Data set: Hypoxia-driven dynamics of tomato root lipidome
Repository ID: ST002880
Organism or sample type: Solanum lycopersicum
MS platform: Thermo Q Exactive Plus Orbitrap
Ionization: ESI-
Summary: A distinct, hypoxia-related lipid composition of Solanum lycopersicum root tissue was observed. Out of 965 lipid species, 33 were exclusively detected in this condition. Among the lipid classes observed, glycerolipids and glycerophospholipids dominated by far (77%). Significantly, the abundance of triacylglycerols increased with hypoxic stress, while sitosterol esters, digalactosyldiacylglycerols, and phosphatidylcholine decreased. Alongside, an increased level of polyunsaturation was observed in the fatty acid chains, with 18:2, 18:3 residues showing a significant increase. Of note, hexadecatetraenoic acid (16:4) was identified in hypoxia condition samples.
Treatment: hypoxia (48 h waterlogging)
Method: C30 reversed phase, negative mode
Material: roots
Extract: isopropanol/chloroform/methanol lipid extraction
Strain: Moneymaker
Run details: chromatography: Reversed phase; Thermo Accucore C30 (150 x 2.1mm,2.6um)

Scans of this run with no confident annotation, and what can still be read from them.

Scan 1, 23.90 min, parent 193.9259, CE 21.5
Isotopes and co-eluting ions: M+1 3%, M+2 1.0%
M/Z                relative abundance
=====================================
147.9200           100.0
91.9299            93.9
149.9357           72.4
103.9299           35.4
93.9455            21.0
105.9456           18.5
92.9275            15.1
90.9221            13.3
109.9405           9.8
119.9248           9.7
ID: Likely inorganic or metal-containing ion. (p = 0.80)

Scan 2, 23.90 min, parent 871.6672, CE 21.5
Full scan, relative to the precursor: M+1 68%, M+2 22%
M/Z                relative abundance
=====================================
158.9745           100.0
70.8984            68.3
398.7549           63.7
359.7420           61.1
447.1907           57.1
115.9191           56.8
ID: Tentative composition C53H91O9-. This scan alone may not settle the call. Much of the strong signal is not assigned to this ion.

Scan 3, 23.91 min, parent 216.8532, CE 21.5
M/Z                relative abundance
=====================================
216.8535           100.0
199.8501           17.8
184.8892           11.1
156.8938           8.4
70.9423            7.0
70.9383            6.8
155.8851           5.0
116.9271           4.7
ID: Likely inorganic or metal-containing ion. (p = 0.80)

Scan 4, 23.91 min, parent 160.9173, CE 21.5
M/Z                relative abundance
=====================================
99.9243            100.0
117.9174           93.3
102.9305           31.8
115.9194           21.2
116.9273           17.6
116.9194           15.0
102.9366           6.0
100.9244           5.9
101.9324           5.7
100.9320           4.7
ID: Likely inorganic or metal-containing ion. (p = 0.80) The spectrum may be mixed.

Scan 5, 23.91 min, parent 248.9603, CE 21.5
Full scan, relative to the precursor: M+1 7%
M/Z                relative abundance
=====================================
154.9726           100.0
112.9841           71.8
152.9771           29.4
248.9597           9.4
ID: Likely inorganic or metal-containing ion. (p = 0.80)

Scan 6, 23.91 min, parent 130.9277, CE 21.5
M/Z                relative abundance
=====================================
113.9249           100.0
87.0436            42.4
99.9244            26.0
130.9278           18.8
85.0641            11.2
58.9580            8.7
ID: Likely inorganic or metal-containing ion. (p = 0.80) The spectrum may be mixed.

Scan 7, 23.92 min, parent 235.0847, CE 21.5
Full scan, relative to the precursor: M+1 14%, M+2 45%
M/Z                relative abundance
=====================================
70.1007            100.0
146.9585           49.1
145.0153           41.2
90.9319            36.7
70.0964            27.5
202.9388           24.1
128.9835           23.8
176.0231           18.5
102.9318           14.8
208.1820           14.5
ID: Likely inorganic or metal-containing ion. This scan alone may not settle the call. (p = 0.78)

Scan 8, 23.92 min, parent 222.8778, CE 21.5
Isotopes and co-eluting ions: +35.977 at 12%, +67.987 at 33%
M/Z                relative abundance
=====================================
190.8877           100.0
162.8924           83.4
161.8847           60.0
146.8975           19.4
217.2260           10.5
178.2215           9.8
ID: Likely inorganic or metal-containing ion. (p = 0.80)

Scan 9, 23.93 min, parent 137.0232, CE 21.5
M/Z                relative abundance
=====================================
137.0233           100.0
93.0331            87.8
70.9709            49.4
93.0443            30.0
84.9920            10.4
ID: Likely inorganic or metal-containing ion. This scan alone may not settle the call. (p = 0.78) The spectrum may be mixed.

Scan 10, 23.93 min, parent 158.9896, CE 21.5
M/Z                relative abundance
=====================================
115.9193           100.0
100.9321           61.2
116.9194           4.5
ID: Likely inorganic or metal-containing ion. (p = 0.80) The spectrum may be mixed.

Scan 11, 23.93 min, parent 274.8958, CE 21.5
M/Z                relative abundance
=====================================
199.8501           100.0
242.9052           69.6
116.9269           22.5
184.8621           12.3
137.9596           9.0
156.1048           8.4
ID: Likely inorganic or metal-containing ion. (p = 0.80)

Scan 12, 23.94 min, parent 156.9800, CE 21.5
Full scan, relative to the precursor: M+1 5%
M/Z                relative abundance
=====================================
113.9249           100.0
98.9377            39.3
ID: Likely inorganic or metal-containing ion. (p = 0.80)

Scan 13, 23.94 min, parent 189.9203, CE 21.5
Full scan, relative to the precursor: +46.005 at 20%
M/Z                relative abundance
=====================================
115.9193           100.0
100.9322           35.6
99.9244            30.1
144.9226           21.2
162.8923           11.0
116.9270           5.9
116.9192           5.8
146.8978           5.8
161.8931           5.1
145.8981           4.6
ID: Likely inorganic or metal-containing ion. (p = 0.80)

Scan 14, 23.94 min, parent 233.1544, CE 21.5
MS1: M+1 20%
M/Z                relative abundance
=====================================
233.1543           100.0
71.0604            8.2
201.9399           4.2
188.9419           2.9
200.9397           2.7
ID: Likely inorganic or metal-containing ion. This scan alone may not settle the call. (p = 0.78)

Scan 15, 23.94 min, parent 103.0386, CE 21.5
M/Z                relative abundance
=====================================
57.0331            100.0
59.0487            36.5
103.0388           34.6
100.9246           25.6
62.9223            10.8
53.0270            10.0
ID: Mass differences fit CO2 to 59.0487, CH2O2 to 57.0331. No formula scored well. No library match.

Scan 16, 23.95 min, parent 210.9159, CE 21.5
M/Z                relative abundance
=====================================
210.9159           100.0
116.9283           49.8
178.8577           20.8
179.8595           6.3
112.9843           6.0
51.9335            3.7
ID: Likely inorganic or metal-containing ion. (p = 0.65)

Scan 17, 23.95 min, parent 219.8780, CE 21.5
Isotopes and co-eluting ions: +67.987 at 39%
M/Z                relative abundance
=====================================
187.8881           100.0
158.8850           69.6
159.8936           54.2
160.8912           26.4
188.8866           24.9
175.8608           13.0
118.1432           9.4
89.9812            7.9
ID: Likely inorganic or metal-containing ion. (p = 0.80)

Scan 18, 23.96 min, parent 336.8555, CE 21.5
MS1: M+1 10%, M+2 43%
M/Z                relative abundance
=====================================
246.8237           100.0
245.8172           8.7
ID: Likely inorganic or metal-containing ion. (p = 0.65)

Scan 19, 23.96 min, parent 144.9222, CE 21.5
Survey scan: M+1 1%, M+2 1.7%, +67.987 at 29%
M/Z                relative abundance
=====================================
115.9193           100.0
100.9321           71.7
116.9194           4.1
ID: Likely inorganic or metal-containing ion. (p = 0.80)

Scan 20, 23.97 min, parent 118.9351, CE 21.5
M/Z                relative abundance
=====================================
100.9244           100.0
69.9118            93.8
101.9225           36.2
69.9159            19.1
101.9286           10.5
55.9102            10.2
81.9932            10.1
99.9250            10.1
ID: Likely inorganic or metal-containing ion. (p = 0.80) The spectrum may be mixed.

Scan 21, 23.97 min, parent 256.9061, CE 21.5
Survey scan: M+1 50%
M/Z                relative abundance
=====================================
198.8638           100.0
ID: Likely inorganic or metal-containing ion. This scan alone may not settle the call. (p = 0.78)

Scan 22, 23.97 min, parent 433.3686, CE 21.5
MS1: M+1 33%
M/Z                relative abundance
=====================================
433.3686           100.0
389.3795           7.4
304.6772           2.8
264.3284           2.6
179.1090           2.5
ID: Ion formula C28H49O3-; adduct and structure open.

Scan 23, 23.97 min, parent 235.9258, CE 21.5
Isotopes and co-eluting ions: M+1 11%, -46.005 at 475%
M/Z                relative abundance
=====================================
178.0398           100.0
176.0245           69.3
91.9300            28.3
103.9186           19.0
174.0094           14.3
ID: Likely inorganic or metal-containing ion. This scan alone may not settle the call. (p = 0.78)

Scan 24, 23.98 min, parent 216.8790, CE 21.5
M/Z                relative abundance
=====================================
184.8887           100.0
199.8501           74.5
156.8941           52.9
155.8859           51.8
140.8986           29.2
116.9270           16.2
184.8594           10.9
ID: Likely inorganic or metal-containing ion. (p = 0.80) The spectrum may be mixed.

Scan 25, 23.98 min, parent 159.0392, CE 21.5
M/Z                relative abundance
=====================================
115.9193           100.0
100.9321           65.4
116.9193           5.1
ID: Likely inorganic or metal-containing ion. (p = 0.80) The spectrum may be mixed.

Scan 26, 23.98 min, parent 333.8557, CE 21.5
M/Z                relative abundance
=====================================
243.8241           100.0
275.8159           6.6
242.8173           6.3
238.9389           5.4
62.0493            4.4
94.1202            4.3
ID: Likely inorganic or metal-containing ion. This scan alone may not settle the call. (p = 0.78)

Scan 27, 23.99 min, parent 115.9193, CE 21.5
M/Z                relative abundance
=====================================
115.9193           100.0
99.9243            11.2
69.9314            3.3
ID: Likely inorganic or metal-containing ion. This scan alone may not settle the call. (p = 0.78)

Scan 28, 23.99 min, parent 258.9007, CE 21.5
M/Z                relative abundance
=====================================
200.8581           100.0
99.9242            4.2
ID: Likely inorganic or metal-containing ion. This scan alone may not settle the call. (p = 0.78)

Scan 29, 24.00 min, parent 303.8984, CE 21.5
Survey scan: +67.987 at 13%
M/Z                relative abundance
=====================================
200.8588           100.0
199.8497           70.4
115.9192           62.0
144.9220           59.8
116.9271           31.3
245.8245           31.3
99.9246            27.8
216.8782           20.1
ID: Likely inorganic or metal-containing ion. (p = 0.80)

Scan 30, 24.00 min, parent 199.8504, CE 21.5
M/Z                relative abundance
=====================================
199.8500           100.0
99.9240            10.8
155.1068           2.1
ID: Likely inorganic or metal-containing ion. This scan alone may not settle the call. (p = 0.78)
